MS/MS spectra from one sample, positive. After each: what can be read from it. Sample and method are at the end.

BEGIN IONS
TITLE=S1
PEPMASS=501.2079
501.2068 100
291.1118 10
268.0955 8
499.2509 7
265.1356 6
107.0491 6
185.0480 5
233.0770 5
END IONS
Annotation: Best ion formula, uncertain: C25H34NaO9+. A better scan would help confirm this. tR 3.6 min.

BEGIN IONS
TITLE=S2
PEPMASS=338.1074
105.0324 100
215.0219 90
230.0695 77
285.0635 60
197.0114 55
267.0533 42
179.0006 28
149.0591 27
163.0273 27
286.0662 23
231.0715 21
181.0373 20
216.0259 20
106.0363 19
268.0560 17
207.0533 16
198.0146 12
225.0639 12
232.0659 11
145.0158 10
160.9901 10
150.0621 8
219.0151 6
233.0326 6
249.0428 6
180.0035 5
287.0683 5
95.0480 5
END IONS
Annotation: Best ion formula, uncertain: C18H18NaO5+. The selected precursor is its M+1 isotope peak. tR 3.7 min.

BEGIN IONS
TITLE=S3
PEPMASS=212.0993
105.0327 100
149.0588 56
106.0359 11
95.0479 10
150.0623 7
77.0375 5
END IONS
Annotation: [M+H]+ of C11H14O4; best candidate, uncertain: 2-(2-Hydroxyethoxy)ethyl benzoate, O=C(OCCOCCO)c1ccccc1. Class: Benzene and substituted derivatives. The selected precursor is its M+1 isotope peak. Confidence 0.69. tR 3.7 min.

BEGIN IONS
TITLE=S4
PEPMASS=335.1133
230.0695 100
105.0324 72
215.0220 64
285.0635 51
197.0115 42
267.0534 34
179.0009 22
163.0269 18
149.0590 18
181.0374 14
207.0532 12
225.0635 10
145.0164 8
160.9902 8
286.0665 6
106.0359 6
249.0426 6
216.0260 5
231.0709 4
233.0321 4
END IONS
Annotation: Likely metal adduct ion. Confidence 0.52. tR 3.7 min.

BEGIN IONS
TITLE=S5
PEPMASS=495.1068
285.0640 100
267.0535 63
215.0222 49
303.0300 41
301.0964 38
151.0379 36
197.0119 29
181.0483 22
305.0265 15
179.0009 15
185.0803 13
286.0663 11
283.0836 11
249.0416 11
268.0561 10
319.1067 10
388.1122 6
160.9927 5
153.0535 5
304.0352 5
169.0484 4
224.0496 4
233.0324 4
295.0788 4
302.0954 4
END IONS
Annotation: Formula candidates: C21H23N2O10S+ (100% of fragment height). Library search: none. tR 3.8 min.

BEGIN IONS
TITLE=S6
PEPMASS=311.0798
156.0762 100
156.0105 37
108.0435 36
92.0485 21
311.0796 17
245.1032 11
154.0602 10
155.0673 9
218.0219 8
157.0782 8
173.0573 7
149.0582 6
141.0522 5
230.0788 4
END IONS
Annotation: Likely Sulfadimethoxine, COc1cc(NS(=O)(=O)c2ccc(N)cc2)nc(OC)n1 (C12H14N4O4S, [M+H]+). Class: Benzene and substituted derivatives. Confidence 0.79. tR 3.9 min.
Ranked candidates for C12H14N4O4S [M+H]+: Sulfadimethoxine, COc1cc(NS(=O)(=O)c2ccc(N)cc2)nc(OC)n1, p=79%; sulphamoprine, COc1cc(OC)nc(NS(=O)(=O)c2ccc(N)cc2)n1, p=9%; Sulfadoxine, COc1ncnc(NS(=O)(=O)c2ccc(N)cc2)c1OC, p=5%; not listed, p=7%
Peak formulas, by exact mass: 311.0796 C12H15N4O4S+ (precursor); 245.1032 C12H13N4O2+ loss of H2O2S; 173.0573 C6H9N2O4+; 156.0762 C6H10N3O2+; 154.0602 C6H8N3O2+; 108.0435 C6H6NO+; 92.0485 C6H6N+

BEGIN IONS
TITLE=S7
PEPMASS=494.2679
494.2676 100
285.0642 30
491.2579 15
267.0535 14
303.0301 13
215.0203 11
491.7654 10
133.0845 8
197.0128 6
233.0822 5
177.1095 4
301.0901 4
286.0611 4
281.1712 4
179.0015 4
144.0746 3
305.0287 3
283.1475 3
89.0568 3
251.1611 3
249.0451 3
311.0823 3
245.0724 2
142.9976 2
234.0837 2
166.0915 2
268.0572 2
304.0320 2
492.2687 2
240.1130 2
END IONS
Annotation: Best ion formula, uncertain: C24H41NNaO8+. This ion alone may not settle the call. tR 3.9 min.

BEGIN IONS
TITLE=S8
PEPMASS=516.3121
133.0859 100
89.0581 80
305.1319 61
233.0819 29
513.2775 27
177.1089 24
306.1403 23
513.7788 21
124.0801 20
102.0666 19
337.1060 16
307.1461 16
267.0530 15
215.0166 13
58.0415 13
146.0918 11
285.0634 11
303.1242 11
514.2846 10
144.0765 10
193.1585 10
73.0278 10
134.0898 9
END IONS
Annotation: Best ion formula, uncertain: C26H46NO9+. A better scan would help confirm this. Confidence 0.67. tR 3.9 min.
Peak formulas, by exact mass: 233.0819 C13H13O4+; 215.0166 C8H7O7+; 193.1585 C13H21O+; 133.0859 C6H13O3+; 89.0581 C4H9O2+; 73.0278 C3H5O2+

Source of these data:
Source: Homo sapiens
Acquired on: maXis
Preparation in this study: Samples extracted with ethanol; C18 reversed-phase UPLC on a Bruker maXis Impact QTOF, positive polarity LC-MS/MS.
Clinical group: healthy late preterm infant
Method: C18 RP-UPLC maXis Impact positive mode
Material: skin swab
Keywords: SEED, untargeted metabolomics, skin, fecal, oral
